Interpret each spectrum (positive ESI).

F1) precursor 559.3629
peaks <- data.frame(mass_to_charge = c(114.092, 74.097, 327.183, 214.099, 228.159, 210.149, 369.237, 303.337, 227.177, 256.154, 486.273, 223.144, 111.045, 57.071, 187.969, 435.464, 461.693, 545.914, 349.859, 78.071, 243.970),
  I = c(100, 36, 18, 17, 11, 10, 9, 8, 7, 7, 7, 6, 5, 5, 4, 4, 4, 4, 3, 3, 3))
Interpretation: Fragments with one fitting formula: 114.092 C6H12NO+, 111.045 C6H7O2+, 74.097 C4H12N+. Observed at 7.3 min.

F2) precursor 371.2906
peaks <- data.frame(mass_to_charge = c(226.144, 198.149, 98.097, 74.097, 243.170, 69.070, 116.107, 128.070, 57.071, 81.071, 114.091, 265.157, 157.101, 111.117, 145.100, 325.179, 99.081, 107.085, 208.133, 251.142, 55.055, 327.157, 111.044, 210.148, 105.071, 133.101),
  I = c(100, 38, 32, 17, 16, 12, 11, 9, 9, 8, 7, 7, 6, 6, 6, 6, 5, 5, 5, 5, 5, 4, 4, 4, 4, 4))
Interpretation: Tentative composition C20H39N2O4+. Observed at 7.9 min.
Peaks:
  243.170 C12H23N2O3+
  226.144 C12H20NO3+
  198.149 C11H20NO2+
  157.101 C12H13+
  128.070 C6H10NO2+
  116.107 C6H14NO+
  114.091 C6H12NO+
  111.117 C8H15+
  111.044 C6H7O2+
  107.085 C8H11+
  105.071 C8H9+
  99.081 C6H11O+
  98.097 C6H12N+
  81.071 C6H9+
  74.097 C4H12N+
  69.070 C5H9+
  57.071 C4H9+
  55.055 C4H7+

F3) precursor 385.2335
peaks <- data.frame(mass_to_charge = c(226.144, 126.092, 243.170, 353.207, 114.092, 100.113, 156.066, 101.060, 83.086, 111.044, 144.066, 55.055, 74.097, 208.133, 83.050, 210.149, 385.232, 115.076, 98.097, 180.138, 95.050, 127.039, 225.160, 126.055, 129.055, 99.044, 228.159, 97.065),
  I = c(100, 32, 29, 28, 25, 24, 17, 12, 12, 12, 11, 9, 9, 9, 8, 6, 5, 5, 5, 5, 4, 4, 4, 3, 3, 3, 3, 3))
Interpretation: Ion C19H33N2O6+, likely [M+H]+ of C19H32N2O6; structure open. Observed at 4.6 min.
Peaks:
  385.232 C19H33N2O6+ precursor
  353.207 C18H29N2O5+ (loss of CH4O)
  243.170 C12H23N2O3+
  226.144 C12H20NO3+
  210.149 C12H20NO2+
  208.133 C12H18NO2+
  180.138 C11H18NO+
  156.066 C7H10NO3+
  144.066 C6H10NO3+
  126.092 C7H12NO+
  115.076 C6H11O2+
  114.092 C6H12NO+
  111.044 C6H7O2+
  101.060 C5H9O2+
  100.113 C6H14N+
  98.097 C6H12N+
  83.086 C6H11+
  83.050 C5H7O+
  74.097 C4H12N+
  55.055 C4H7+

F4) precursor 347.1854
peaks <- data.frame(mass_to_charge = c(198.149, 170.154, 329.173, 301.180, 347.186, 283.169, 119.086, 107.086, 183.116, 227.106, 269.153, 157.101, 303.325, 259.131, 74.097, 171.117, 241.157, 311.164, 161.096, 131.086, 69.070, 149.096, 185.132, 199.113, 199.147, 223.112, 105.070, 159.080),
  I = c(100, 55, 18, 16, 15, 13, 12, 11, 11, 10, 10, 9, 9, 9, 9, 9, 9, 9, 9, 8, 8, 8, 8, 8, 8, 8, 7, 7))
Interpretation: Composition C20H27O5+; not identified further. Much of the strong signal is not assigned to this ion. Observed at 7.9 min.

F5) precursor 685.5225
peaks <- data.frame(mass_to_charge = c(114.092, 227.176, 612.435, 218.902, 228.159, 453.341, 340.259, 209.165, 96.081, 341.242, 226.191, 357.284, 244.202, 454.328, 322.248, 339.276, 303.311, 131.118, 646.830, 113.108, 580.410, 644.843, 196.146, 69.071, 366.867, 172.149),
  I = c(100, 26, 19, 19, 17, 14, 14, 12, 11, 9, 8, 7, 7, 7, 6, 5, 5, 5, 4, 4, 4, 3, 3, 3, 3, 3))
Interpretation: Fragments with one fitting formula: 114.092 C6H12NO+, 96.081 C6H10N+. Observed at 4.7 min.

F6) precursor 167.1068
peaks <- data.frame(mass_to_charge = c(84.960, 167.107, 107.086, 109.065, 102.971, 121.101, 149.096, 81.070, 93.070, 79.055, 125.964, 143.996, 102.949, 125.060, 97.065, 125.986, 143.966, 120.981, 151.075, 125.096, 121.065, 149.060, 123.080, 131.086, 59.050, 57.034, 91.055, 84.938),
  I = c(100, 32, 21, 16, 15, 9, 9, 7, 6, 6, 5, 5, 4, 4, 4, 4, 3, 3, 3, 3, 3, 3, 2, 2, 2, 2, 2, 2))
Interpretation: Ion C10H15O2+, likely [M+H]+ of C10H14O2; structure open. Much of the strong signal is not assigned to this ion. Observed at 7.4 min.

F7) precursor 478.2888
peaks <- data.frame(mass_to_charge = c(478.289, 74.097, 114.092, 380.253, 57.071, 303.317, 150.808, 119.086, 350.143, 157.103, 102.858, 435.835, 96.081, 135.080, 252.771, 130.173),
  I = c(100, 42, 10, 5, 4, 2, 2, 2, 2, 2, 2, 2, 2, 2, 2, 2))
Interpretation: Fragments with one fitting formula: 114.092 C6H12NO+, 74.097 C4H12N+, 57.071 C4H9+. Ranked ion formulas (unconfirmed): C23H41N3NaO6+ 0.09. Observed at 5.8 min.

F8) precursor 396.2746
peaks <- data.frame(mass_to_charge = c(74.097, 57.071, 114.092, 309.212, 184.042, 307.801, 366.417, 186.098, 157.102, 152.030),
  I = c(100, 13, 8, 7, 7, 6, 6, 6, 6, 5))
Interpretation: Tentative composition C22H38NO5+. This ion alone may not settle the call. Observed at 8.5 min.
Peaks:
  157.102 C12H13+
  114.092 C6H12NO+
  74.097 C4H12N+
  57.071 C4H9+

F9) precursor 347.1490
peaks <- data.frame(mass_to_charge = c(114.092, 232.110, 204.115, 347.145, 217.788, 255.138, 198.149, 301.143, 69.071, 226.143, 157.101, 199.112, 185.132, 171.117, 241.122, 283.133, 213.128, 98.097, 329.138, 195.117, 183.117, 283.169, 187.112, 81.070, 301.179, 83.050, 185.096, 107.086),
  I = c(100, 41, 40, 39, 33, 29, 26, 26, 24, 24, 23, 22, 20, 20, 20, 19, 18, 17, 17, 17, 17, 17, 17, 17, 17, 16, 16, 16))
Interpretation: Ion C19H23O6+, likely [M+H]+ of C19H22O6; structure open. Observed at 5.8 min.
Peaks:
  283.133 C18H19O3+ (loss of CH2O2 + H2O)
  255.138 C17H19O2+ (loss of C2H4O4)
  241.122 C16H17O2+
  232.110 C14H16O3+•
  213.128 C15H17O+
  204.115 C13H16O2+•
  199.112 C14H15O+
  195.117 C15H15+
  187.112 C13H15O+
  185.132 C14H17+
  185.096 C13H13O+
  183.117 C14H15+
  171.117 C13H15+
  157.101 C12H13+
  107.086 C8H11+
  83.050 C5H7O+
  81.070 C6H9+
  69.071 C5H9+

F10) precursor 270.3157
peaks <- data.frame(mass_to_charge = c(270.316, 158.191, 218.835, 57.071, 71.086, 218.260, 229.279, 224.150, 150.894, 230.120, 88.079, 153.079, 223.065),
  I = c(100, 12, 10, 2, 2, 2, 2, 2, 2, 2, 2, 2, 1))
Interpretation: Composition C18H40N+; not identified further. Observed at 8.4 min.

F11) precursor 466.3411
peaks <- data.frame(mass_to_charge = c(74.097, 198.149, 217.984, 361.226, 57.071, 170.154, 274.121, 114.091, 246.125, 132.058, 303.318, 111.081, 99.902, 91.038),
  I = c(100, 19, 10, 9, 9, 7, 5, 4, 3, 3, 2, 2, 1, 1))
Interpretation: Fragments with one fitting formula: 170.154 C10H20NO+, 74.097 C4H12N+, 57.071 C4H9+. Observed at 7.4 min.

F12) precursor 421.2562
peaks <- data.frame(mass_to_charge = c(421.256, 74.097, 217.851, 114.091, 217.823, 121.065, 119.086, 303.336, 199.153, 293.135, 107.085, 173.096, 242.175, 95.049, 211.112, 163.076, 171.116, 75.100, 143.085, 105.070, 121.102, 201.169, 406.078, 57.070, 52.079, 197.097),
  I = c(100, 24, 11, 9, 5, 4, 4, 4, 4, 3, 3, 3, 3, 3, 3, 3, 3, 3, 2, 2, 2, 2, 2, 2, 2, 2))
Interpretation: Composition C22H38NaO6+; not identified further. This ion alone may not settle the call. Observed at 7.8 min.

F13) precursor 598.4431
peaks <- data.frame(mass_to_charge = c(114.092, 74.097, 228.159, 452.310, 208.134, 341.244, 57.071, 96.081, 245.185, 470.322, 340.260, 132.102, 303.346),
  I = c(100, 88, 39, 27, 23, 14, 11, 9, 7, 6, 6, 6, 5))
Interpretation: Fragments with one fitting formula: 132.102 C6H14NO2+, 114.092 C6H12NO+, 96.081 C6H10N+, 74.097 C4H12N+. Ranked ion formulas (unconfirmed): C32H60N3O7+ 0.17. Observed at 8.2 min.

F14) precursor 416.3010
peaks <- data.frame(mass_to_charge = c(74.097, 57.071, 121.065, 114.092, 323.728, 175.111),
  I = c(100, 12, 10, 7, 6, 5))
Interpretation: Composition C22H42NO6+; not identified further. Class: Benzene and substituted derivatives. This scan alone may not settle the call. Observed at 7.8 min.
Peaks:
  121.065 C8H9O+
  57.071 C4H9+

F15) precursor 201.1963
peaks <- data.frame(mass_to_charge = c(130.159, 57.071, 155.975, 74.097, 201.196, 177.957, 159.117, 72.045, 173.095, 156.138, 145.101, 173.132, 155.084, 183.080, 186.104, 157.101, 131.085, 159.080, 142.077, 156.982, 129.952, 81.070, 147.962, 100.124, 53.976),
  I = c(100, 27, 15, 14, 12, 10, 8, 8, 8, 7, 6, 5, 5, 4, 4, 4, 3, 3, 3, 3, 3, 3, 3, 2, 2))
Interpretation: Tentative composition C11H25N2O+. Observed at 8.1 min.
Peaks:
  201.196 C11H25N2O+ precursor
  156.138 C9H18NO+ (loss of C2H7N)
  130.159 C8H20N+ (loss of C3H5NO)
  74.097 C4H12N+
  72.045 C3H6NO+
  57.071 C4H9+

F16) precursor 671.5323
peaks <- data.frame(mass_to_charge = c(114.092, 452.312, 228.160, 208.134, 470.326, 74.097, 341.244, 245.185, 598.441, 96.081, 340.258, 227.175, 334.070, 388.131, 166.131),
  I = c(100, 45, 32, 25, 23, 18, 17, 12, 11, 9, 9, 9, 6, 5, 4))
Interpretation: Fragments with one fitting formula: 114.092 C6H12NO+, 96.081 C6H10N+, 74.097 C4H12N+. Observed at 8.2 min.

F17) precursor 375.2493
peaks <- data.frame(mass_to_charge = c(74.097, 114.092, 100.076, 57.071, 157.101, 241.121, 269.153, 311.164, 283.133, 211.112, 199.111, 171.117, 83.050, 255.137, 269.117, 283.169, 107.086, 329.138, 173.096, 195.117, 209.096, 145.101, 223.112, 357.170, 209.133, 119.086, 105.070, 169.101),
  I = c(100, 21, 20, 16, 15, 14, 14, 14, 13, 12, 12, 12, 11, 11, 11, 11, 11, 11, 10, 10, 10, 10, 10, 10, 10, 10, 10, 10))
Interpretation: Fragments with one fitting formula: 171.117 C13H15+, 157.101 C12H13+, 145.101 C11H13+, 119.086 C9H11+, 114.092 C6H12NO+, 107.086 C8H11+, 105.070 C8H9+, 100.076 C5H10NO+, 83.050 C5H7O+, 74.097 C4H12N+, 57.071 C4H9+. Ranked ion formulas (unconfirmed): C18H35N2O6+ 0.34. Observed at 5.7 min.

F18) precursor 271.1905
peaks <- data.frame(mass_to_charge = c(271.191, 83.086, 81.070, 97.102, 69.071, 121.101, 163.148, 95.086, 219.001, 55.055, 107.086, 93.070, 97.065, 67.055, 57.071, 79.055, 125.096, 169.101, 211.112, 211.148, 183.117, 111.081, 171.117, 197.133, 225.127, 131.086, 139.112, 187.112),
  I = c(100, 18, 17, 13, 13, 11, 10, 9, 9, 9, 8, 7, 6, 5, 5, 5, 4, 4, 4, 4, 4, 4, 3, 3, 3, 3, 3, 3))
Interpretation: Fragments with one fitting formula: 163.148 C12H19+, 139.112 C9H15O+, 125.096 C8H13O+, 121.101 C9H13+, 111.081 C7H11O+, 107.086 C8H11+, 97.102 C7H13+, 97.065 C6H9O+, 95.086 C7H11+, 93.070 C7H9+, 83.086 C6H11+, 81.070 C6H9+, 79.055 C6H7+. Observed at 8.1 min.

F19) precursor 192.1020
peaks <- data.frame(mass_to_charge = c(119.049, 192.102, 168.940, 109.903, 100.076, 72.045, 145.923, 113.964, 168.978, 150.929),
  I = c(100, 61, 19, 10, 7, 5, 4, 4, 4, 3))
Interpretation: Ranked ion formulas (unconfirmed): C11H14NO2+ 0.80. If right, neutral C11H13NO2, [M+H]+. Under C11H14NO2+: peaks explained: 119.049 C8H7O+, 100.076 C5H10NO+, 72.045 C3H6NO+. Observed at 8.1 min.

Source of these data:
Source given for the study: environmental samples
Instrument: Q Exactive
Run details: method: LC-MS/MS positive mode, Q Exactive; setting: shipboard incubation experiment; material: seawater dissolved organic matter (PPL extract)
Dataset: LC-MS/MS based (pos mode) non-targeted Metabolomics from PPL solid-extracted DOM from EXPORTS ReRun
